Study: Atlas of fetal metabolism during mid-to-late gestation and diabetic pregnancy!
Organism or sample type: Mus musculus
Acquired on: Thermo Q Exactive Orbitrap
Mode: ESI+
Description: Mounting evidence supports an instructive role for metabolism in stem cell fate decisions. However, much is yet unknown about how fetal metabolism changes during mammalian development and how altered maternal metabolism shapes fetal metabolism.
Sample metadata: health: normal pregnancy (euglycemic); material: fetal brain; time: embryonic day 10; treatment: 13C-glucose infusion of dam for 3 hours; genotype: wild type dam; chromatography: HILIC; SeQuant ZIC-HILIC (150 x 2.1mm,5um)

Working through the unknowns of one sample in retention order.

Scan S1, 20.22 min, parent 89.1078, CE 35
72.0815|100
Likely Putrescine, NCCCCN (C4H12N2, [M+H]+). Class: Organonitrogen compounds. Confidence 0.90.
Peaks: 72.0815: C4H10N+ (NH3 lost)
Structure candidates for C4H12N2 [M+H]+, most likely first: Putrescine, NCCCCN (90%); not listed (10%)

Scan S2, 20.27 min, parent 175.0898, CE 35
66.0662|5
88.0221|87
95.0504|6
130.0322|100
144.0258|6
C7H15N2OS+; most likely C7H14N2OS as [M+H]+. No structure assigned. This scan alone may not settle the call. Confidence 0.84.
Peaks: 130.0322: C5H8NOS+ (C2H7N lost); 88.0221: C3H6NS+ (C4H9NO lost)
Structure candidates for C7H14N2OS [M+H]+, most likely first: N,N-dimethylmorpholine-4-carbothioamide, CN(C)C(=S)N1CCOCC1 (27%); 1,1,3-trimethyl-3-(2-oxopropyl)thiourea, CC(=O)CN(C)C(=S)N(C)C (5%); not listed (68%)

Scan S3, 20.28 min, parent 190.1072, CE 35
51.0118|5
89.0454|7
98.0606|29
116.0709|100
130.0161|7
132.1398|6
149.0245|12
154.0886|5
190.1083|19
Ion formula C8H16NO4+; adduct and structure open. Class: Carboxylic acids and derivatives. This scan alone may not settle the call. Confidence 0.98.
Peaks: 190.1083: C8H16NO4+ precursor; 116.0709: C5H10NO2+ (C3H6O2 lost); 98.0606: C5H8NO+ (C3H8O3 lost)

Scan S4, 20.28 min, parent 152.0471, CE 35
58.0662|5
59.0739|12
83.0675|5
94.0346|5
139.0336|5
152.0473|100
Tentative composition C6H11KNO+. This ion alone may not settle the call. Confidence 0.88.
Peaks: 152.0473: C6H11KNO+ precursor; 58.0662: C3H8N+ (C3H3KO lost)

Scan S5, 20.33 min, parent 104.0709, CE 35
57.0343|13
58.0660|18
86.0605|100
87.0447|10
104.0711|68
Tentatively 3-aminoisobutanoic acid, CC(CN)C(=O)O (C4H9NO2, [M+H]+). Confidence 0.62.
Peaks: 104.0711: C4H10NO2+ precursor; 87.0447: C4H7O2+ (NH3 lost); 86.0605: C4H8NO+ (H2O lost); 58.0660: C3H8N+ (CH2O2 lost); 57.0343: C3H5O+ (CH5NO lost)
Structure candidates for C4H9NO2 [M+H]+, most likely first: 3-aminoisobutanoic acid, CC(CN)C(=O)O (62%); not listed (38%)

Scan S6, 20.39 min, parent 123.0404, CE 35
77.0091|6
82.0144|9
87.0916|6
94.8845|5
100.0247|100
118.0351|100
Likely magnesium adduct ion: MgC4H7N2O+. Confidence 0.89.

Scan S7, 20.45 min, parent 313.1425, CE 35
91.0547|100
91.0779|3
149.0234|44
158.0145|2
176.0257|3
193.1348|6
Likely Benzyl butyl phthalate, CCCCOC(=O)c1ccccc1C(=O)OCc1ccccc1 or a close isomer (C19H20O4, [M+H]+). Class: Benzene and substituted derivatives. Confidence 0.86.
Peaks: 149.0234: C8H5O3+; 91.0547: C7H7+
Structure candidates for C19H20O4 [M+H]+, most likely first: Benzyl butyl phthalate, CCCCOC(=O)c1ccccc1C(=O)OCc1ccccc1 (86%); not listed (14%)

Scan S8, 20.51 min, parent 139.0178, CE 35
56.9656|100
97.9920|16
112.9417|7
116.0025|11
Likely calcium adduct ion: CaC4H7N2O+. This scan alone may not settle the call. Confidence 0.90.

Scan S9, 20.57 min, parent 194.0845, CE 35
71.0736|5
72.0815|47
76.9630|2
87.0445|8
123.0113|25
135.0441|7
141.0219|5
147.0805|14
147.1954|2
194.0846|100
Tentative composition C7H16NO3S+. Confidence 0.77.
Peaks: 194.0846: C7H16NO3S+ precursor; 123.0113: C3H7O3S+ (C4H9N lost); 87.0445: C4H7O2+; 72.0815: C4H10N+

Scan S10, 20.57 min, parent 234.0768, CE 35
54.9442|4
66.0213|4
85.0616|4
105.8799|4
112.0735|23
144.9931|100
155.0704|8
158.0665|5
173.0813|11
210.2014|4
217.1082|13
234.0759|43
Tentatively C[N+](C)(CCO)CCCS(=O)(=O)[O-] (C7H17NO4S, [M+Na]+). Class: Organic sulfonic acids and derivatives. Confidence 0.58.
Peaks: 234.0759: C7H17NNaO4S+ precursor; 144.9931: C3H6NaO3S+ (C4H11NO lost); 112.0735: C4H11NNaO+
Structure candidates for C7H17NO4S [M+Na]+, most likely first: C[N+](C)(CCO)CCCS(=O)(=O)[O-] (58%); not listed (42%)

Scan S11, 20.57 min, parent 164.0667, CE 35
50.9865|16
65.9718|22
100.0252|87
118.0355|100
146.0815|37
Likely magnesium adduct ion: MgC6H10N3O+. This scan alone may not settle the call. Confidence 0.85.

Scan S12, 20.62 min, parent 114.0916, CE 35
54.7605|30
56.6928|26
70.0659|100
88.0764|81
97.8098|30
C6H12NO+; most likely C6H11NO as [M+H]+. No structure assigned. Confidence 0.86. The spectrum may be mixed.
Peaks: 88.0764: C4H10NO+ (C2H2 lost); 70.0659: C4H8N+ (C2H4O lost)
Structure candidates for C6H13NO2 [M+H-H2O]+, most likely first: 4-(2-Hydroxyethyl)morpholine, OCCN1CCOCC1 (16%); not listed (84%)

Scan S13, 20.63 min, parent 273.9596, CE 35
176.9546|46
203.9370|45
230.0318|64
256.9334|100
Likely inorganic or metal-containing ion. Confidence 0.65.

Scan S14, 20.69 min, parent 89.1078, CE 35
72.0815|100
Likely Putrescine, NCCCCN (C4H12N2, [M+H]+). Class: Organonitrogen compounds. Confidence 0.90.
Peaks: 72.0815: C4H10N+ (NH3 lost)
Structure candidates for C4H12N2 [M+H]+, most likely first: Putrescine, NCCCCN (90%); not listed (10%)

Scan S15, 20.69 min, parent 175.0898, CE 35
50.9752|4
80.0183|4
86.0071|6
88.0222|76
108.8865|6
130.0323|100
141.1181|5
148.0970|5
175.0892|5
Tentatively N,N-dimethylmorpholine-4-carbothioamide, CN(C)C(=S)N1CCOCC1 (C7H14N2OS, [M+H]+). Confidence 0.58.
Peaks: 175.0892: C7H15N2OS+ precursor; 130.0323: C5H8NOS+ (C2H7N lost); 88.0222: C3H6NS+ (C4H9NO lost)
Structure candidates for C7H14N2OS [M+H]+, most likely first: N,N-dimethylmorpholine-4-carbothioamide, CN(C)C(=S)N1CCOCC1 (58%); not listed (42%)
